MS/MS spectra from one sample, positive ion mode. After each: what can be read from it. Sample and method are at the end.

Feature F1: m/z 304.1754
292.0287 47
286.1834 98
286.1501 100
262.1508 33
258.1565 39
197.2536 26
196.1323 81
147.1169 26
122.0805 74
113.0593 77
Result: Ion formula probably C14H26NO6+. This scan alone may not settle the call. Retention time: 7.6 min.

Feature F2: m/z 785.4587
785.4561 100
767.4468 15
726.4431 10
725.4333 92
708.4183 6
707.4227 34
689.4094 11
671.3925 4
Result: Precursor loses H2O to 767.4468, C2H4O2 to 725.4333. No formula scored well. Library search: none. Retention time: 7.7 min.

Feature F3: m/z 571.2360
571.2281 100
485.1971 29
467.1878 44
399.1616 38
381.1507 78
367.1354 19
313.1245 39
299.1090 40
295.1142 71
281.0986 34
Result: Candidate ion formulas, none certain: C25H40NaO13+ (score 0.58, explains 91%). If right, neutral C25H40O13, [M+Na]+. If C25H40NaO13+: assigned ions: 485.1971 C21H34NaO11+, 467.1878 C21H32NaO10+, 399.1616 C17H28NaO9+, 381.1507 C17H26NaO8+, 367.1354 C16H24NaO8+, 313.1245 C13H22NaO7+, 299.1090 C12H20NaO7+, 295.1142 C13H20NaO6+, 281.0986 C12H18NaO6+. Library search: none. Retention time: 7.5 min.

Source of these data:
Source given for the study: environmental samples
Mass spectrometer: LTQ Orbitrap Elite
Sample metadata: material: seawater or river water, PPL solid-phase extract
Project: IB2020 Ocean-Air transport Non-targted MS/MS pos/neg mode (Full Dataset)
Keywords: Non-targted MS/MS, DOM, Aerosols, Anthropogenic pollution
